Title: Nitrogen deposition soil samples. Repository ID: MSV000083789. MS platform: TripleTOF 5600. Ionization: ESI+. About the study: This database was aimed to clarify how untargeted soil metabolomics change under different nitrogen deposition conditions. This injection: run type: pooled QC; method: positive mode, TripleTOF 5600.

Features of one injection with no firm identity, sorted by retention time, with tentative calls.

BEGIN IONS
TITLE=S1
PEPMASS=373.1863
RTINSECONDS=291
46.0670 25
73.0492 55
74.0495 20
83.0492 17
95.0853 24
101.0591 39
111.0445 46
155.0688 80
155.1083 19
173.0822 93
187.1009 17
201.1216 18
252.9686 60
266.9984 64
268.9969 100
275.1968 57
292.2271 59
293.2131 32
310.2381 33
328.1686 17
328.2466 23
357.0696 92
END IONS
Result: Fragments with one fitting formula: 95.0853 C7H11+.

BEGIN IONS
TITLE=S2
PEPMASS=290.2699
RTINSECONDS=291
70.0656 23 C4H8N+
88.0767 20 C4H10NO+
102.0925 29 C5H12NO+
228.2305 70
272.2656 5
290.2675 100 C16H36NO3+ (precursor)
END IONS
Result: Composition C16H36NO3+; not identified further.

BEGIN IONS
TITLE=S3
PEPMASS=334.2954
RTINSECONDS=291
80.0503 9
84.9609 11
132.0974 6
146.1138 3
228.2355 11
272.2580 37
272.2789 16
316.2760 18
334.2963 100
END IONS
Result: Tentative composition C18H40NO4+.

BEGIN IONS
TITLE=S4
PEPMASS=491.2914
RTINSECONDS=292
91.0554 4 C7H7+
93.0706 4 C7H9+
121.0990 5
130.0641 76 C9H8N+
131.0800 6
132.0815 19 C9H10N+
159.1157 4
164.1208 5
174.0927 19 C11H12NO+
185.0770 4
260.1265 7 C15H18NO3+
308.2017 6 C21H26NO+
314.2167 6
326.2147 15
331.1923 6 C20H27O4+
344.2282 8
413.1105 6
437.2588 13 C30H33N2O+ loss of 3 H2O
445.2928 18
455.2684 61 C30H35N2O2+ loss of 2 H2O
473.2458 5
473.2816 100 C30H37N2O3+ loss of H2O
END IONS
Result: Likely formula C30H38N2O4 ([M+H]+, ion C30H39N2O4+).

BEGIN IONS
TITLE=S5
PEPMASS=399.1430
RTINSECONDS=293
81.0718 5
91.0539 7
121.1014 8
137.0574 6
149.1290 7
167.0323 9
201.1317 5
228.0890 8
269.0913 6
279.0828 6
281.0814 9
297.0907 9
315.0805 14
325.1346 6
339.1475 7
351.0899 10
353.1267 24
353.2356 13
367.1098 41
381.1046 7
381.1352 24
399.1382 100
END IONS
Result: Fragments with one fitting formula: 121.1014 C9H13+, 91.0539 C7H7+. Commonly read as 91.0539 (benzyl or tropylium), though other structures fit.

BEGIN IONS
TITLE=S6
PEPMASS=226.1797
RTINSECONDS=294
44.0163 23
55.0552 81 C4H7+
57.0688 22 C4H9+
67.0550 45 C5H7+
79.0552 66 C6H7+
81.0705 74 C6H9+
83.0859 52 C6H11+
85.1075 28
91.0566 71
93.0683 55
95.0866 68 C7H11+
97.0632 29
97.1004 37 C7H13+
99.0802 30 C6H11O+
107.0865 70 C8H11+
121.0960 33
125.0922 25
137.1332 23 C10H17+ loss of C3H7NO2
163.1477 54 C12H19+ loss of CH5NO2
173.1398 29
180.1719 100
208.1697 54 C13H22NO+ loss of H2O
END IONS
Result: Composition C13H24NO2+; not identified further.

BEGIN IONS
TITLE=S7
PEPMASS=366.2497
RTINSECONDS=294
91.0553 10 C7H7+
99.0447 100 C5H7O2+
133.0613 17
END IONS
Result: [M+NH4]+ of C17H32O7; best candidate, uncertain: C=CC(=O)OCCOCCOCCOCCOCCOCCCC. This scan alone may not settle the call.
Possible structures for C17H32O7 [M+NH4]+ (probability): C=CC(=O)OCCOCCOCCOCCOCCOCCCC, p=54%; not listed, p=46%

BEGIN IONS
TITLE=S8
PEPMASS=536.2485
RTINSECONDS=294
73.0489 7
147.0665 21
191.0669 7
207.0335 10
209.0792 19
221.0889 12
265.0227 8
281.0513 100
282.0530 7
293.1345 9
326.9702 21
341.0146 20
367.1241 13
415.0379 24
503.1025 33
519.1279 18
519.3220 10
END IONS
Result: Likely siloxane background ion.

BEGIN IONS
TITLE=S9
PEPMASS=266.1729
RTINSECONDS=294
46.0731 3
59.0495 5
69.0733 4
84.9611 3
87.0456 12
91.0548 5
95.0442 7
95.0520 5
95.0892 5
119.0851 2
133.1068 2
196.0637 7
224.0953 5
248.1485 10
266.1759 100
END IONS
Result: Fragments with one fitting formula: 119.0851 C9H11+, 59.0495 C3H7O+.

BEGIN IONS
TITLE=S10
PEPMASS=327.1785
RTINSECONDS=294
77.0383 3 C6H5+
80.9748 1
81.0710 1 C6H9+
91.0530 2
98.9849 29
105.0703 2 C8H9+
109.1019 3 C8H13+
125.0937 1 C6H14NaO+
152.0623 5
153.0688 3 C12H9+
161.0959 2 C11H13O+
168.0570 1
171.0818 3
174.9895 2
187.0309 2
215.0300 5
249.1545 5
251.0455 5
267.1646 3
293.2148 2
309.0696 1
327.1788 100 C15H28NaO6+ (precursor)
END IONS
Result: Tentative composition C15H28NaO6+. Another ion of the same compound would help confirm this.

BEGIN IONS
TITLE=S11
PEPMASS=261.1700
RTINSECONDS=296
55.0194 27
81.0653 4
99.0431 100 C5H7O2+
105.0683 5
215.1144 6
END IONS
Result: Tentative composition C13H25O5+. This scan alone may not settle the call.

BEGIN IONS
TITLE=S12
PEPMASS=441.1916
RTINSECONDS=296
137.0596 100 C8H9O2+
155.0514 11
159.0855 9
161.0584 11
175.0736 17
187.0773 15
189.0556 10 C11H9O3+
203.0692 35 C12H11O3+
215.0692 30 C13H11O3+
219.0822 17
261.0897 9 C18H13O2+
275.0745 25
279.0902 10
279.1084 11
289.0830 21
291.1021 11 C19H15O3+
295.0896 9
307.0966 40 C19H15O4+
311.1224 13
321.1152 19
339.1226 97 C20H19O5+
357.1281 50
END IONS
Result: Likely formula C25H28O7 ([M+H]+, ion C25H29O7+).
Possible structures for C25H28O7 [M+H]+ (probability): COc1cc(C2Oc3c(OC)cc(C=CC=O)cc3C2COC(=O)CC(C)C)ccc1O, p=44%; not listed, p=56%

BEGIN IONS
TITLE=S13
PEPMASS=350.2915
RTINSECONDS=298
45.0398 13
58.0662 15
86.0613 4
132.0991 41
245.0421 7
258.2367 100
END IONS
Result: Tentative composition C18H40NO5+. Another ion of the same compound would help confirm this.

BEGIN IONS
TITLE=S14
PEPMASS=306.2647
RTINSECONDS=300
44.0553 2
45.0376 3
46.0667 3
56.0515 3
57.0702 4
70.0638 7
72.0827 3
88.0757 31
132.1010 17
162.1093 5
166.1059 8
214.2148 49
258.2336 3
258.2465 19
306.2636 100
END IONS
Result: Fragments with one fitting formula: 88.0757 C4H10NO+, 57.0702 C4H9+.

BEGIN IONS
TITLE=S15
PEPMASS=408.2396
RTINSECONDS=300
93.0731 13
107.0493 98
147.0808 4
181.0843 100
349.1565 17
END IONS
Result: Tentative composition C22H34NO6+. This scan alone may not settle the call.
